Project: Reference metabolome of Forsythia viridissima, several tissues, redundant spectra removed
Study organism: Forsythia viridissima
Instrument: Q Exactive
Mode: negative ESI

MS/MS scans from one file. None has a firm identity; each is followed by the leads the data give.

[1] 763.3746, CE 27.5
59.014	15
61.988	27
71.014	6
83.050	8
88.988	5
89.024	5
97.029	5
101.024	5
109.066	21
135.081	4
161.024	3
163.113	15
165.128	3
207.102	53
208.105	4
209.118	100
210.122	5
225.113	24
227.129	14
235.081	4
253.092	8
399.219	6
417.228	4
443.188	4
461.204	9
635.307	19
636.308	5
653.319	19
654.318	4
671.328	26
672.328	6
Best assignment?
Low-mass fragments fit 163.113 C11H15O-, 109.066 C7H9O-, 101.024 C4H5O3-, 97.029 C5H5O2-, 89.024 C3H5O3-, 83.050 C5H7O-, 71.014 C3H3O2-, 59.014 C2H3O2-. Formula: undetermined. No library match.

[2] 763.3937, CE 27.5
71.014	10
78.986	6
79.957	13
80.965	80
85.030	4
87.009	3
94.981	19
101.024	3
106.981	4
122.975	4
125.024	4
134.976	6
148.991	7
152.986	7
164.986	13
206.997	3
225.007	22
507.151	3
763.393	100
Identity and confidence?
A weak lead: SQDG 28:3;O2, C37H64O14S, [M-H]-.
Annotated peaks: m/z 71.014 C3H3O2-; m/z 78.986 CH3O2S-; m/z 80.965 HO3S-; m/z 85.030 C4H5O2-; m/z 94.981 CH3O3S-; m/z 106.981 C2H3O3S-; m/z 122.975 C2H3O4S-; m/z 125.024 C6H5O3-; m/z 134.976 C3H3O4S-; m/z 148.991 C4H5O4S-; m/z 152.986 C3H5O5S-; m/z 164.986 C4H5O5S-; m/z 225.007 C6H9O7S-; m/z 763.393 precursor

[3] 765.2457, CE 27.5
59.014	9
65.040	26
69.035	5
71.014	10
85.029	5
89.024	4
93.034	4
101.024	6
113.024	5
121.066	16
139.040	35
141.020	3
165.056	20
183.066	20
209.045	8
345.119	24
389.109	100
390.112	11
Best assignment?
Low-mass fragments fit 139.040 C7H7O3-, 121.066 C8H9O-, 101.024 C4H5O3-, 71.014 C3H3O2-, 65.040 C5H5-, 59.014 C2H3O2-. Formula: undetermined. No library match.

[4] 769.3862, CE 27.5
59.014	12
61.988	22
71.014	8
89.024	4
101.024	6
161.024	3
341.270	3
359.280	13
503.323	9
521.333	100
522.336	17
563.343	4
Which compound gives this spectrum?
Low-mass fragments fit 101.024 C4H5O3-, 71.014 C3H3O2-, 59.014 C2H3O2-. Formula: undetermined. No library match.

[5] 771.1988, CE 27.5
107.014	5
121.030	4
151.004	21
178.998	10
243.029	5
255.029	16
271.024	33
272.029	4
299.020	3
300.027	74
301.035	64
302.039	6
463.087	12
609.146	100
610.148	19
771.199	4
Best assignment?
[M-H]- of C33H40O21; a weak lead is CC1OC(OCC2OC(Oc3c(-c4ccc(O)c(O)c4)oc4cc(O)cc(O)c4c3=O)C(O)C(O)C2OC2OC(CO)C(O)C(O)C2O)C(O)C(O)C1O or something close to it.
Annotated peaks: m/z 121.030 C7H5O2-; m/z 609.146 C27H29O16-; m/z 771.199 precursor

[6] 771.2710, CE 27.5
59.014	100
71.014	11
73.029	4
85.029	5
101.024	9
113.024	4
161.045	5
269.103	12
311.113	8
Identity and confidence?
Likely formula C34H46O17 ([M+HCOO]-, ion C35H47O19-).
Annotated peaks: m/z 59.014 C2H3O2-; m/z 71.014 C3H3O2-; m/z 85.029 C4H5O2-; m/z 101.024 C4H5O3-; m/z 113.024 C5H5O3-; m/z 161.045 C6H9O5-; m/z 269.103 C13H17O6-; m/z 311.113 C15H19O7-

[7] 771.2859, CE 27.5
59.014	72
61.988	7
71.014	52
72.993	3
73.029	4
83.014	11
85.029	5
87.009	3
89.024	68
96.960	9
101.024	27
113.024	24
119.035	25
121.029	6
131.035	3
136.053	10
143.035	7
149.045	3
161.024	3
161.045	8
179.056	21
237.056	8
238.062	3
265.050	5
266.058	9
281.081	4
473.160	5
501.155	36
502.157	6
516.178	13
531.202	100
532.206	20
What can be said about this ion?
Low-mass fragments fit 143.035 C6H7O4-, 119.035 C4H7O4-, 113.024 C5H5O3-, 101.024 C4H5O3-, 89.024 C3H5O3-, 85.029 C4H5O2-, 83.014 C4H3O2-, 71.014 C3H3O2-, 59.014 C2H3O2-. Formula: undetermined. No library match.

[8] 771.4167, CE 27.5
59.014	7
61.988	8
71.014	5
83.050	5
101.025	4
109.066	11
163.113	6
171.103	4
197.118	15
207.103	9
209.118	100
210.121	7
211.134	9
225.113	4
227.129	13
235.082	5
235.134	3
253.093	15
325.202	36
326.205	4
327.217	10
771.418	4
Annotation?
Low-mass fragments fit 163.113 C11H15O-, 109.066 C7H9O-, 71.014 C3H3O2-, 59.014 C2H3O2-. Formula: undetermined. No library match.

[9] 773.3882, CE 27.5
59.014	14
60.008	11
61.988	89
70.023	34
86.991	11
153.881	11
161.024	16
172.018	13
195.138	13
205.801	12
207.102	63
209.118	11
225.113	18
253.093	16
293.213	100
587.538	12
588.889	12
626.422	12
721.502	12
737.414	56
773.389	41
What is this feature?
Precursor loses HCl to 737.414. Low-mass fragments fit 59.014 C2H3O2-. Formula: undetermined. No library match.

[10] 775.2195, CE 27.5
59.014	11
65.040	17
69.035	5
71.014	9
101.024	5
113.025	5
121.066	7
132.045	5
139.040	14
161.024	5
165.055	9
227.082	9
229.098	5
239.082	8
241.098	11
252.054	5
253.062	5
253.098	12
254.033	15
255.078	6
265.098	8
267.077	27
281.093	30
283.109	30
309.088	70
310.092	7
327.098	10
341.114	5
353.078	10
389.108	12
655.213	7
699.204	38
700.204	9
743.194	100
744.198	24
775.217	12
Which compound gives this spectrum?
Precursor loses CH4O to 743.194. Low-mass fragments fit 139.040 C7H7O3-, 121.066 C8H9O-, 113.025 C5H5O3-, 71.014 C3H3O2-, 65.040 C5H5-, 59.014 C2H3O2-. Formula: undetermined. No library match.

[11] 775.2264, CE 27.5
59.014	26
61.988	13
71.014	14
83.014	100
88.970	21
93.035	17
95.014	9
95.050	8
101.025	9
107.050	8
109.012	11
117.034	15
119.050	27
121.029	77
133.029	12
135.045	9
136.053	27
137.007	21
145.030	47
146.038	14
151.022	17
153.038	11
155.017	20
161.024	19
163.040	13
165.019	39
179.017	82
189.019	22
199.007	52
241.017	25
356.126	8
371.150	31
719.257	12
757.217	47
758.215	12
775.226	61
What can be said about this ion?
Precursor loses H2O to 757.217. Low-mass fragments fit 117.034 C8H5O-, 107.050 C7H7O-, 101.025 C4H5O3-, 95.050 C6H7O-, 95.014 C5H3O2-, 93.035 C6H5O-, 83.014 C4H3O2-, 71.014 C3H3O2-, 59.014 C2H3O2-. Formula: undetermined. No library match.

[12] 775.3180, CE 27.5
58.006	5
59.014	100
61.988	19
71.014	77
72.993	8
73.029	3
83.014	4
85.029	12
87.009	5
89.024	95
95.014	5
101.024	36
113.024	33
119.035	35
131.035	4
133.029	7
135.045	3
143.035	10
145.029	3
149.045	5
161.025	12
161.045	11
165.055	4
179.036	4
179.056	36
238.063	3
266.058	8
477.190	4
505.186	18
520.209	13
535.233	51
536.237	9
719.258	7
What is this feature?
Low-mass fragments fit 113.024 C5H5O3-, 101.024 C4H5O3-, 95.014 C5H3O2-, 89.024 C3H5O3-, 87.009 C3H3O3-, 85.029 C4H5O2-, 72.993 C2HO3-, 71.014 C3H3O2-, 59.014 C2H3O2-. Formula: undetermined. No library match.

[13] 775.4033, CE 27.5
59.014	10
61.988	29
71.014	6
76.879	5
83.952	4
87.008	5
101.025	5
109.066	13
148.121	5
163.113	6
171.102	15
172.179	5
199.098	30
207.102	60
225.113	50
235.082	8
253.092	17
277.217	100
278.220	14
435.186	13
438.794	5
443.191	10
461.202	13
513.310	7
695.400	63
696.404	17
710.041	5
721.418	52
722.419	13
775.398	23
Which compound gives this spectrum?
Low-mass fragments fit 163.113 C11H15O-, 71.014 C3H3O2-, 59.014 C2H3O2-. Formula: undetermined. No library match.

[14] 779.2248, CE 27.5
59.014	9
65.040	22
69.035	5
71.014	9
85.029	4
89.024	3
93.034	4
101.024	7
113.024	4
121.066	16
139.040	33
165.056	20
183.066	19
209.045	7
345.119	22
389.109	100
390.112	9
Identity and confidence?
Possibly a dimer of the ion at 389.109. Low-mass fragments fit 139.040 C7H7O3-, 121.066 C8H9O-, 101.024 C4H5O3-, 71.014 C3H3O2-, 69.035 C4H5O-, 65.040 C5H5-, 59.014 C2H3O2-. Formula: undetermined. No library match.

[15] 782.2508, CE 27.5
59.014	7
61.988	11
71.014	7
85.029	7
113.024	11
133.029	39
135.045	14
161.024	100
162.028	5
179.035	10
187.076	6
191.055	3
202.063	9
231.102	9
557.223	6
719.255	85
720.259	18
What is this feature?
Low-mass fragments fit 113.024 C5H5O3-, 85.029 C4H5O2-, 71.014 C3H3O2-, 59.014 C2H3O2-. Formula: undetermined. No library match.

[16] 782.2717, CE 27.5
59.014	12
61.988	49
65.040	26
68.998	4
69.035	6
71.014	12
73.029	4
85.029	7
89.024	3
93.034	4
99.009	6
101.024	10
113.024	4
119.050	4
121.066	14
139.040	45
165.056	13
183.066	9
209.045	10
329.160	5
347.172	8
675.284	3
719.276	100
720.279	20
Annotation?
Low-mass fragments fit 139.040 C7H7O3-, 121.066 C8H9O-, 101.024 C4H5O3-, 99.009 C4H3O3-, 85.029 C4H5O2-, 71.014 C3H3O2-, 69.035 C4H5O-, 65.040 C5H5-, 59.014 C2H3O2-. Formula: undetermined. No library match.
